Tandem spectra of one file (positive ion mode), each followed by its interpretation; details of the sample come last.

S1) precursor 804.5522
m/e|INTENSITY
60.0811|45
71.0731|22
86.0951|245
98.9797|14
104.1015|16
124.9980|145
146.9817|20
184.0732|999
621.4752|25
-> Ion formula probably C46H79NO8P+. Another ion of the same compound would help confirm this. Eluted at 19.3 min.

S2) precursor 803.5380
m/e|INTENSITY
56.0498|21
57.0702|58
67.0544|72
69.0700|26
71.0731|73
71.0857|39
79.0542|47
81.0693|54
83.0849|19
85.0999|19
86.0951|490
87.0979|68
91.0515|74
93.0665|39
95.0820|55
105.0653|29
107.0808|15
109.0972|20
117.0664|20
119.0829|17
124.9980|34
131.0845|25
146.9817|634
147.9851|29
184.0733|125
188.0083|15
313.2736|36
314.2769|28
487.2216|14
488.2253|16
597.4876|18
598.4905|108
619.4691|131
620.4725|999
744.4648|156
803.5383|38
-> Likely the lipid PC 36:5 (C44H78NO8P, [M+Na]+). What was isolated is the M+1 isotope of that ion. Estimated probability 0.80. Eluted at 19.3 min.

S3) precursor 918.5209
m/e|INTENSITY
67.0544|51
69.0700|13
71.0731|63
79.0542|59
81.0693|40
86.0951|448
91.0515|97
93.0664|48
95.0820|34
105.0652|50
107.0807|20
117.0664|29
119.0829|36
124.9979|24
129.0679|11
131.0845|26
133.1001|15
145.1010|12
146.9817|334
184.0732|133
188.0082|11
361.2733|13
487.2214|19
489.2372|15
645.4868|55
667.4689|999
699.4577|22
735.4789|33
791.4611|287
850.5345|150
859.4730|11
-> Low-mass fragments fit 105.0652 C3H9N2O2+, 79.0542 C6H7+. Eluted at 19.3 min.

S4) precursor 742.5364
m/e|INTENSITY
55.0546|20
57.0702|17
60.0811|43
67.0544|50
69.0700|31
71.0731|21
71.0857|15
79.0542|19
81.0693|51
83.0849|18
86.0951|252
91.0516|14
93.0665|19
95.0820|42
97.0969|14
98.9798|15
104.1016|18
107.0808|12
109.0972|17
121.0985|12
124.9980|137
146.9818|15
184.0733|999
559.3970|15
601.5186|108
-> Ion formula C41H77NO8P+; adduct and structure open. A better scan would help confirm this. Eluted at 19.3 min.

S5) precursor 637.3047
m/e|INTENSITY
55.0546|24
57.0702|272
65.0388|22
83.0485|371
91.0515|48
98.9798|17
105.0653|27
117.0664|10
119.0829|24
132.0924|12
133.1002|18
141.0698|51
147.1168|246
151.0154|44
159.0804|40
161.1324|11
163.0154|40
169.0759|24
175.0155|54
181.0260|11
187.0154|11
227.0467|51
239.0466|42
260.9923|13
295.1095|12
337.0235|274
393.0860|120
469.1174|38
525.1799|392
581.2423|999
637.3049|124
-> Ion formula probably C33H51O8P2+. Another ion of the same compound would help confirm this. Eluted at 19.4 min.

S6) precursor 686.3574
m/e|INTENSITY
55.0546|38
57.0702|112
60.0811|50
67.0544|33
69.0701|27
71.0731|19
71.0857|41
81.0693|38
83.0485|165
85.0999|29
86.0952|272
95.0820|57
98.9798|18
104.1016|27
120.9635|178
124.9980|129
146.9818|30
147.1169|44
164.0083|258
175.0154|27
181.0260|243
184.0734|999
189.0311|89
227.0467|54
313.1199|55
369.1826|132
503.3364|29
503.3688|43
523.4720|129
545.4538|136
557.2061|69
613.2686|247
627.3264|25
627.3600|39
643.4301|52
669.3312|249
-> Ion formula probably C34H58NO9P2+. Another ion of the same compound would help confirm this. Eluted at 19.4 min.

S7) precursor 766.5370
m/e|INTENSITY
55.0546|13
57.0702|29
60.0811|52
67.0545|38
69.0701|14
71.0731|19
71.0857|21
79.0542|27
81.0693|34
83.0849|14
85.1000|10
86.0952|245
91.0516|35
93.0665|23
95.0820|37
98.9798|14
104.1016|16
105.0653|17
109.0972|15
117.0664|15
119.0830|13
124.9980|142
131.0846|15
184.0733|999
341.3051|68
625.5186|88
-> Ion formula C43H77NO8P+; adduct and structure open. A better scan would help confirm this. Eluted at 19.4 min.

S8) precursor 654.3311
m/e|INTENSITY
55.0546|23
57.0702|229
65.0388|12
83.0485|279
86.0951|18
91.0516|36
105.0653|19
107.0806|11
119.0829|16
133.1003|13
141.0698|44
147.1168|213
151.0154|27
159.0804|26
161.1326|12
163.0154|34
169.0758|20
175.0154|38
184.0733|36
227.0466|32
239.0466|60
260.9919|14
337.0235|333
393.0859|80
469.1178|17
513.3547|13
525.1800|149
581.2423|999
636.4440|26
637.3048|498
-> Ion formula probably C33H54NO8P2+. Eluted at 19.4 min.

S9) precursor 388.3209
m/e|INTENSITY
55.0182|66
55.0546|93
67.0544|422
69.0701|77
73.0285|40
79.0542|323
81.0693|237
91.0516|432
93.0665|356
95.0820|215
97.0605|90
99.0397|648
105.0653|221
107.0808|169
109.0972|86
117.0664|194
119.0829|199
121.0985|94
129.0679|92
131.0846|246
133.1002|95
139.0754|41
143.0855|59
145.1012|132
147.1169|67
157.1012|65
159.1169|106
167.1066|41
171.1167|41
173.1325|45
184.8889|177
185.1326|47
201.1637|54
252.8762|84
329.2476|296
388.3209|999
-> Low-mass fragments fit 133.1002 C10H13+, 131.0846 C10H11+, 107.0808 C3H11N2O2+, 105.0653 C3H9N2O2+, 81.0693 C6H9+. Eluted at 19.5 min.

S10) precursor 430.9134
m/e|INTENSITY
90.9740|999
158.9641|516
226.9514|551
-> Probably not a sample metabolite as such: salt cluster ion, C6H6O12Na7+. Estimated probability 0.84. Eluted at 19.5 min.

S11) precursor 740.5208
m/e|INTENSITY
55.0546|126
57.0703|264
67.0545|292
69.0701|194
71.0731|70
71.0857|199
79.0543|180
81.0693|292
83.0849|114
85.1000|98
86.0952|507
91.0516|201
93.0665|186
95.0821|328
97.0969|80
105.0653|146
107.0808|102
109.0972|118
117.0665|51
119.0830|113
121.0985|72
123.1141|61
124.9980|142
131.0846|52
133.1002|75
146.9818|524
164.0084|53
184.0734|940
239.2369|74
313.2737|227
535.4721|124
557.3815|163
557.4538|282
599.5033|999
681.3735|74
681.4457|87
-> Ion formula C41H75NO8P+; adduct and structure open. Eluted at 19.5 min.

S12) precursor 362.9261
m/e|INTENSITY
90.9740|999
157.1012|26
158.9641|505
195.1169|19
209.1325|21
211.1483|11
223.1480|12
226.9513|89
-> Probably not a sample metabolite as such: salt cluster ion, C5H5O10Na6+. Estimated probability 0.94. Eluted at 19.7 min.

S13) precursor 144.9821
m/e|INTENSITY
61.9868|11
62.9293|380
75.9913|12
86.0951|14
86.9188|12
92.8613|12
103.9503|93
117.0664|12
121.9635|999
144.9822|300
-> Reads as inorganic or metal-containing ion. Estimated probability 0.80. Eluted at 19.7 min.

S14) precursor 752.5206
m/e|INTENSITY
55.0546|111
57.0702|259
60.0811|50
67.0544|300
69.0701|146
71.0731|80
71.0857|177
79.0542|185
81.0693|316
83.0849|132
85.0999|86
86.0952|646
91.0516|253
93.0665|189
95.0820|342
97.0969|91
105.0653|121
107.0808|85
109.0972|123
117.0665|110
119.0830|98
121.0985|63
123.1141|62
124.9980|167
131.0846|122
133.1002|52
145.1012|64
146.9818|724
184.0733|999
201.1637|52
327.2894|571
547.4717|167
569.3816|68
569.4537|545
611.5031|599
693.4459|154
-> Ion formula probably C42H75NO8P+. Class: Glycerophospholipids. A better scan would help confirm this. Estimated probability 0.81. Eluted at 19.8 min.
Annotated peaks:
- 693.4459 C39H66O8P+ (loss of C3H9N)
- 569.4537 C37H61O4+ (loss of C5H14NO4P)
- 547.4717 C38H61NO+•
- 327.2894 C23H37N+•
- 133.1002 C10H13+
- 131.0846 C10H11+
- 124.9980 C2H6O4P+
- 86.0952 C5H12N+
- 85.0999 C6H13+
- 83.0849 C6H11+
- 81.0693 C6H9+
- 79.0542 C6H7+
- 71.0857 C5H11+
- 69.0701 C5H9+
- 67.0544 C5H7+
- 60.0811 C3H10N+
- 57.0702 C4H9+
- 55.0546 C4H7+

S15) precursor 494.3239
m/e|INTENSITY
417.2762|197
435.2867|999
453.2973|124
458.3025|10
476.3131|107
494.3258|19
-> Tentative formulas, best first: C29H45NNaO4+ 0.13. Eluted at 19.8 min.

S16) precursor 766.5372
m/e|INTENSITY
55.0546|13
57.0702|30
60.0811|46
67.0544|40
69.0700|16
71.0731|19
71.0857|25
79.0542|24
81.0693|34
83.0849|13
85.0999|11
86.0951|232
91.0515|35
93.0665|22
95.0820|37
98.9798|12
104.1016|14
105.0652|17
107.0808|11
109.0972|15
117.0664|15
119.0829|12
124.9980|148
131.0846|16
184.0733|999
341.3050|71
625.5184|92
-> Ion formula C43H77NO8P+; adduct and structure open. A better scan would help confirm this. Eluted at 19.9 min.

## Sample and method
Organism: Caenorhabditis elegans
Acquired on: Q Exactive HF
Study design: Comparative metabolomics of C. elegans mutants lacking lysosome-related organelles (glo-1) or carboxylesterases (cest genes) against wild type, to find which modular ascarosides and glucosides depend on them. Worm body (endo) and spent medium (exo) extracts were analysed.
Genotype: cest-33 mutant
Material: worm body (endo-metabolome)
Method: positive ion mode
Project: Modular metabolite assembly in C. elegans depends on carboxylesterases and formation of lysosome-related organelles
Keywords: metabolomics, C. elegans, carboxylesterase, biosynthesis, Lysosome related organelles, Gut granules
